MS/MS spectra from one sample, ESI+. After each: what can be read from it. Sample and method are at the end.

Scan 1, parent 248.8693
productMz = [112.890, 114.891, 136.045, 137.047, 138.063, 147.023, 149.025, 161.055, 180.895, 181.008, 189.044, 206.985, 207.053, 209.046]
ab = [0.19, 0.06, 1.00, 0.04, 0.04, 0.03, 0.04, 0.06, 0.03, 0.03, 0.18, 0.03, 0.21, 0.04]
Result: Likely inorganic or metal-containing ion. This scan alone may not settle the call. Observed at 14 s.

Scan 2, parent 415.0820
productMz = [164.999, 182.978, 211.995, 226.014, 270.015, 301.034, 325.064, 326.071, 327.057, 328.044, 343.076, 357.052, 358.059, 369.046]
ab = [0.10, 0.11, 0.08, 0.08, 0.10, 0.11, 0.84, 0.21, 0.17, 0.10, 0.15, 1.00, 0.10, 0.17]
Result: Ranked ion formulas (unconfirmed): C16H19N2O9S+ 0.11. Observed at 122 s.

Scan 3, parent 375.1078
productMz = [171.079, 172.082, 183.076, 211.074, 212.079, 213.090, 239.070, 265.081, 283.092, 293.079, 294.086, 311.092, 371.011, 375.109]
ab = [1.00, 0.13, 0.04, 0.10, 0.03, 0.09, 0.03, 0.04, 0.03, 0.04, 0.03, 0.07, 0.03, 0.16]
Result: Tentative composition C19H19O8+. Observed at 164 s.
Peaks: 171.079: C12H11O+ | 211.074: C14H11O2+ loss of C5H8O6 | 213.090: C14H13O2+ loss of C5H6O6 | 293.079: C18H13O4+ loss of CH6O4 | 311.092: C18H15O5+ loss of CH2O2 + H2O | 375.109: C19H19O8+ precursor

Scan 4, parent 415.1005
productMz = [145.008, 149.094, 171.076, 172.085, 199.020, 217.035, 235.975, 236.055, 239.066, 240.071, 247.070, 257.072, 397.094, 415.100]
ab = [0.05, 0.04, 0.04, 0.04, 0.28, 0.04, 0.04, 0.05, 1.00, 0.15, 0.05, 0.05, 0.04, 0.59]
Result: C19H20NaO9+; most likely C19H20O9 as [M+Na]+. No structure assigned. This ion alone may not settle the call. Observed at 166 s.
Peaks: 199.020: C6H8NaO6+ | 217.035: C8H9O7+ loss of C11H11NaO2 | 239.066: C13H12NaO3+ loss of C6H8O6 | 247.070: C15H12NaO2+ loss of C4H8O7 | 415.100: C19H20NaO9+ precursor

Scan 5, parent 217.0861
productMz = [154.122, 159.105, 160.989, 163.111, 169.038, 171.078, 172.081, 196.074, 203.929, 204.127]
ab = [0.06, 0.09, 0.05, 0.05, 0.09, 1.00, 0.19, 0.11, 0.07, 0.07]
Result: Tentative composition C13H13O3+. Observed at 185 s.
Ranked candidates for C13H12O3 [M+H]+: O-desmethyl-naproxen, CC(C(=O)O)c1ccc2cc(O)ccc2c1: 23% | none of these: 77%
Peaks: 171.078: C12H11O+ loss of CH2O2

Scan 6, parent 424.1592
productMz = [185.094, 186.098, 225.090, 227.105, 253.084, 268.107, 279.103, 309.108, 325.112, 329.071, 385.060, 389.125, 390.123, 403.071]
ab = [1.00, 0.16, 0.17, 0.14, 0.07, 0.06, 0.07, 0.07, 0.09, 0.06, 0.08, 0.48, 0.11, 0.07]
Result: C20H26NO9+; most likely C20H22O9 as [M+NH4]+. No structure assigned. Observed at 190 s.
Ranked candidates for C20H22O9 [M+NH4]+: Naproxen Glucuronide, COc1ccc2cc(C(C)C(=O)OC3OC(C(=O)O)C(O)C(O)C3O)ccc2c1: 55% | COc1ccc2cc(C(C)C(=O)OC3C(C(=O)O)OC(O)C(O)C3O)ccc2c1: 4% | none of these: 41%
Peaks: 185.094: C13H13O+ | 225.090: C15H13O2+ loss of C5H13NO7 | 227.105: C15H15O2+ loss of C5H11NO7 | 309.108: C19H17O4+ loss of CH9NO5 | 389.125: C20H21O8+ loss of H2O + NH3

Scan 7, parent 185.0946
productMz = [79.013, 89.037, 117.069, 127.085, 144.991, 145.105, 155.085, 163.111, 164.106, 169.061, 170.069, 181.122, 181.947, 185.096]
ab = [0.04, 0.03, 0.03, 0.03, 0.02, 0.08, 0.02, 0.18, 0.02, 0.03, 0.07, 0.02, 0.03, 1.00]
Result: Composition C13H13O+; not identified further. Possibly formed in the source. Observed at 192 s.

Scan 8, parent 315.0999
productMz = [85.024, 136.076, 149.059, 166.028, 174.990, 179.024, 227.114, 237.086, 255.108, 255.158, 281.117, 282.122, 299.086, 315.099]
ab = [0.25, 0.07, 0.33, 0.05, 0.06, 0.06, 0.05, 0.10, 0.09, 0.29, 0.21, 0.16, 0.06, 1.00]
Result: Composition C19H16NaO3+; not identified further. This ion alone may not settle the call. Observed at 200 s.

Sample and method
Sample origin: Homo sapiens
Acquired on: maXis
Clinical group: healthy
Material: urine
Title: DrugMetabolism
MassIVE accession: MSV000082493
